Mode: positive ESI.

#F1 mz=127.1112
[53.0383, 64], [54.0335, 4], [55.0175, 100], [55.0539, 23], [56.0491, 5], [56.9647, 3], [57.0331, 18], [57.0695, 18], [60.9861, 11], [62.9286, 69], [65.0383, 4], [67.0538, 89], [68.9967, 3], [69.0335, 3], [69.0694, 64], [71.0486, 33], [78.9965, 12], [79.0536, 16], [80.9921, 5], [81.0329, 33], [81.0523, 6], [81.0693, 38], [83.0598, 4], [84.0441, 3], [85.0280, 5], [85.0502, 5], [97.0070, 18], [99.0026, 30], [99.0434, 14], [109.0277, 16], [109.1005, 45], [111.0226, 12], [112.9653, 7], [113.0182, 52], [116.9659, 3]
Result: Likely formula C8H14O ([M+H]+, ion C8H15O+). Estimated probability 0.82. Retention time: 11.4 min.
Annotated peaks: 53.0383: C4H5+; 55.0175: C3H3O+; 55.0539: C4H7+; 57.0331: C3H5O+; 57.0695: C4H9+; 67.0538: C5H7+; 69.0694: C5H9+; 71.0486: C4H7O+; 79.0536: C6H7+; 81.0693: C6H9+; 109.1005: C8H13+

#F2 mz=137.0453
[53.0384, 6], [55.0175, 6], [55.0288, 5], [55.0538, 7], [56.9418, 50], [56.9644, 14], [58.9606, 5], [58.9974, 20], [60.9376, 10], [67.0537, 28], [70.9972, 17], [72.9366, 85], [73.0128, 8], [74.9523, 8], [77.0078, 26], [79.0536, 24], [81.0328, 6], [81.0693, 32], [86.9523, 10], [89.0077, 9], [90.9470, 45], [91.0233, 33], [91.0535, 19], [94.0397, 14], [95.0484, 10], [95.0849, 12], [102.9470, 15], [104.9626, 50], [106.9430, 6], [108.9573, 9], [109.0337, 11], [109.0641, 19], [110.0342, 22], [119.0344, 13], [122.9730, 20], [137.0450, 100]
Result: The ion is C5H5N4O+. Some main peaks are unassigned, so the spectrum may be mixed. Retention time: 11.4 min.

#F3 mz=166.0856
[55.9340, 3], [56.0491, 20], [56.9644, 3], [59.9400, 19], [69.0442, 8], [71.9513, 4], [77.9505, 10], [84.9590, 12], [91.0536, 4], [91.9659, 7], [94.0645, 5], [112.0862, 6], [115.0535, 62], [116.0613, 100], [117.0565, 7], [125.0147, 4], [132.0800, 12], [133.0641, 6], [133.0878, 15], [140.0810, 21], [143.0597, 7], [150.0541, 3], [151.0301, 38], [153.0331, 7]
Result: Likely formula C9H11NO2 ([M+H]+, ion C9H12NO2+). Retention time: 11.4 min.

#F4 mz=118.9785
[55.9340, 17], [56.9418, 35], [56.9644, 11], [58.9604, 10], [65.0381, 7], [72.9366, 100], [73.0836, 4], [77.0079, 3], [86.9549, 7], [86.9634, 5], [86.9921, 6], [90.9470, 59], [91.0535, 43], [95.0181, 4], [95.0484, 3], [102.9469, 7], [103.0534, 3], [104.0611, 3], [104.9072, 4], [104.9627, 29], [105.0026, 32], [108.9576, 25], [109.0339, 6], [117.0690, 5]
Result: Likely iron adduct ion: FeC2H7O2+. Estimated probability 0.97. Retention time: 11.4 min.

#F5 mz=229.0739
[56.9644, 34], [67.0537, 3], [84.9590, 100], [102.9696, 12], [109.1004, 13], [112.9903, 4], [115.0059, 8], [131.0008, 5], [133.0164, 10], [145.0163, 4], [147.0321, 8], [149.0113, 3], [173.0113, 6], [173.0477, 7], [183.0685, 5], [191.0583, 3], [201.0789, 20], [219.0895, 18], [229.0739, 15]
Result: Likely calcium adduct ion: CaC9H17O4+. Estimated probability 0.57. Retention time: 11.4 min.

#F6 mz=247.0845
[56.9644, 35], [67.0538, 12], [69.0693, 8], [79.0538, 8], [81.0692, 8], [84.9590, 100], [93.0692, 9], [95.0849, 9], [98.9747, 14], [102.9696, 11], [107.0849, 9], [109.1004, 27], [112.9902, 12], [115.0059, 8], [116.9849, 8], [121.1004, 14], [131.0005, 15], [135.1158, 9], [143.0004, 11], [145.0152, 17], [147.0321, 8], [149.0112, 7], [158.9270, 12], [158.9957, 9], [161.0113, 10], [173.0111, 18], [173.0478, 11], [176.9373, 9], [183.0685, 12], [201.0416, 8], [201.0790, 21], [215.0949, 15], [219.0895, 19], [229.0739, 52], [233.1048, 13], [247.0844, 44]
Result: Likely calcium adduct ion: CaC9H19O5+. Estimated probability 0.56. Retention time: 11.4 min.

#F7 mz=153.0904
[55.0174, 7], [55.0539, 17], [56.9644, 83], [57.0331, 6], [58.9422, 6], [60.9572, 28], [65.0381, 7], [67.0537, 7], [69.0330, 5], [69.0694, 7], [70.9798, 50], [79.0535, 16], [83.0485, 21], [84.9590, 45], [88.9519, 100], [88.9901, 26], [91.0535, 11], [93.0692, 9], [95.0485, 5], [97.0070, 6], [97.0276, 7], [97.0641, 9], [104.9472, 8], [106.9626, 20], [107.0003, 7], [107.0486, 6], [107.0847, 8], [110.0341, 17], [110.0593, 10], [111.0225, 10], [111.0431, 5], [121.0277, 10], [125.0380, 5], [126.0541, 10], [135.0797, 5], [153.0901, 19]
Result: Likely formula C9H12O2 ([M+H]+, ion C9H13O2+). Some main peaks are unassigned, so the spectrum may be mixed. Retention time: 11.4 min.

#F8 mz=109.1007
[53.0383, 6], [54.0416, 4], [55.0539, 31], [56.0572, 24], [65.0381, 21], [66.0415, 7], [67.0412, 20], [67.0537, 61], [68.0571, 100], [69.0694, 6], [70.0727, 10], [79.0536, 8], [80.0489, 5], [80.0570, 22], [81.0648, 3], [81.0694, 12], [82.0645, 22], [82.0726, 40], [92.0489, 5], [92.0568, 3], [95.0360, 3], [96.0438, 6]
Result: The ion is C8H13+. This scan alone may not settle the call. Some main peaks are unassigned, so the spectrum may be mixed. Retention time: 11.4 min.

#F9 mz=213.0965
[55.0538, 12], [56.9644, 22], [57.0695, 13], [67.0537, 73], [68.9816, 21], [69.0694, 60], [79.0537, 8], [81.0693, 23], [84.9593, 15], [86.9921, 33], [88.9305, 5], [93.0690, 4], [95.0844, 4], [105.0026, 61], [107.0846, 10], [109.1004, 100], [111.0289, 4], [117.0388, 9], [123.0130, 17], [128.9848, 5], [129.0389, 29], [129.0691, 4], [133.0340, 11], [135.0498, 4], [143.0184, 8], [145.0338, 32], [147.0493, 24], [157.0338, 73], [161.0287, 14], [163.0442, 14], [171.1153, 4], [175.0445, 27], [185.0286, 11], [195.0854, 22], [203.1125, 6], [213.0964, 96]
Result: Losses from the precursor: H2O to 195.0854, C4H8 to 157.0338, C5H8 to 145.0338. Retention time: 11.4 min.

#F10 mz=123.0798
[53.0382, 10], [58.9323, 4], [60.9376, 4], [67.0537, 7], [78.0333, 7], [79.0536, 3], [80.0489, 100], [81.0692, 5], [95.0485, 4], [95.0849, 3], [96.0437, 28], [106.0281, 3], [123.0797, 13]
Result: Tentative composition C8H11O+. Another ion of the same compound would help confirm this. Some main peaks are unassigned, so the spectrum may be mixed. Retention time: 11.4 min.

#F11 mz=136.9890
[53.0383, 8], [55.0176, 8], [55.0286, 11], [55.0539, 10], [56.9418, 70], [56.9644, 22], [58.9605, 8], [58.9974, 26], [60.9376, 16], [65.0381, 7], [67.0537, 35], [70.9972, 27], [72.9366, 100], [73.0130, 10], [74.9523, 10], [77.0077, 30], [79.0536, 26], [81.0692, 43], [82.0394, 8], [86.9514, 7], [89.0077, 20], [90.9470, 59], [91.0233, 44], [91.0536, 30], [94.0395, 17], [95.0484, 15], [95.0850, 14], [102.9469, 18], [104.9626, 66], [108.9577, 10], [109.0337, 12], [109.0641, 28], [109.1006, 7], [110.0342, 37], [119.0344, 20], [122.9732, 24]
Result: Likely iron adduct ion: FeC2H9O3+. Estimated probability 0.97. Retention time: 11.4 min.

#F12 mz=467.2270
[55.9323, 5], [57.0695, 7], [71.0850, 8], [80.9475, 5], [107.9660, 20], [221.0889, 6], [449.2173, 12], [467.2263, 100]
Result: Small ions: 71.0850 C5H11+, 57.0695 C4H9+. Retention time: 11.4 min.

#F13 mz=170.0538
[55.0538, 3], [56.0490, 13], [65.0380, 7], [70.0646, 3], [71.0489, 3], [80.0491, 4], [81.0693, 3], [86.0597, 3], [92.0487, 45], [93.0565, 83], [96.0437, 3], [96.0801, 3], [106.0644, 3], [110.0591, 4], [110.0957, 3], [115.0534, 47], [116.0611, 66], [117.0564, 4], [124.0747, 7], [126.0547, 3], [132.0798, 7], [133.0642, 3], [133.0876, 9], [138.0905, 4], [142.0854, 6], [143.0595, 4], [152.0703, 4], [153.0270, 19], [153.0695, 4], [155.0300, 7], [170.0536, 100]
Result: Losses from the precursor: NH3 to 153.0270. Small ions: 92.0487 C6H6N+, 56.0490 C3H6N+. Retention time: 11.4 min.

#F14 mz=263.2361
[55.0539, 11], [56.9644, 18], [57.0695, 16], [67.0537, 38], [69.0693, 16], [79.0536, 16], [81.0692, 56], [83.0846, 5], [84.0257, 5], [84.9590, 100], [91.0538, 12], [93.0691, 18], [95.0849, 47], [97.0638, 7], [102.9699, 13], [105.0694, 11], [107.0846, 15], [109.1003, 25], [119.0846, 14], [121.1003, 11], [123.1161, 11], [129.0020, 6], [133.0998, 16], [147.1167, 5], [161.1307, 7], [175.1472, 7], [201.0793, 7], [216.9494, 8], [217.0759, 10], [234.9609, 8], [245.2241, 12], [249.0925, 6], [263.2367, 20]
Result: The ion is C18H31O+. Estimated probability 1.00. Retention time: 11.4 min.
Annotated peaks: 55.0539: C4H7+; 57.0695: C4H9+; 67.0537: C5H7+; 69.0693: C5H9+; 79.0536: C6H7+; 81.0692: C6H9+; 83.0846: C6H11+; 91.0538: C7H7+; 93.0691: C7H9+; 95.0849: C7H11+; 97.0638: C6H9O+; 105.0694: C8H9+; 107.0846: C8H11+; 109.1003: C8H13+; 119.0846: C9H11+; 121.1003: C9H13+; 123.1161: C9H15+; 133.0998: C10H13+; 147.1167: C11H15+; 161.1307: C12H17+; 175.1472: C13H19+; 245.2241: C18H29+; 263.2367: C18H31O+ precursor

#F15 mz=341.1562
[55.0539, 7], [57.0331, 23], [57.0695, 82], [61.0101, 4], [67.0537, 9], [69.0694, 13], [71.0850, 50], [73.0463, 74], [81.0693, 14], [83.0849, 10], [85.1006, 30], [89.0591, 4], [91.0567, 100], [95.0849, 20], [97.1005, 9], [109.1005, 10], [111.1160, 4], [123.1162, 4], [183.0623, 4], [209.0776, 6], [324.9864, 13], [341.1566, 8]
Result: Tentative composition C15H26NaO7+. This spectrum alone may not be enough to confirm it. Estimated probability 0.54. Retention time: 11.4 min.
Annotated peaks: 55.0539: C4H7+; 57.0331: C3H5O+; 57.0695: C4H9+; 67.0537: C5H7+; 69.0694: C5H9+; 71.0850: C5H11+; 81.0693: C6H9+; 83.0849: C6H11+; 85.1006: C6H13+; 95.0849: C7H11+; 97.1005: C7H13+; 109.1005: C8H13+; 183.0623: C7H12NaO4+; 209.0776: C9H14NaO4+; 341.1566: C15H26NaO7+ precursor

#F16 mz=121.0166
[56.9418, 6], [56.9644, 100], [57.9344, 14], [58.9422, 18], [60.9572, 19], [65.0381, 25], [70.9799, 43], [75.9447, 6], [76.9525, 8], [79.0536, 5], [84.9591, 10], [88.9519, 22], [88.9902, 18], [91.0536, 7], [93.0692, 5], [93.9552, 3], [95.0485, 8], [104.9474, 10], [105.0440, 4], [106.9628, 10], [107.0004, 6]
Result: Likely inorganic or metal-containing ion. Estimated probability 0.80. Retention time: 11.4 min.

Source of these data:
Organism: Homo sapiens
Acquired on: Orbitrap Fusion Lumos
Method: C18 HSS T3, positive mode
Material: plasma (NIST SRM 1950)
Extract: cold ethanol protein precipitation
Title: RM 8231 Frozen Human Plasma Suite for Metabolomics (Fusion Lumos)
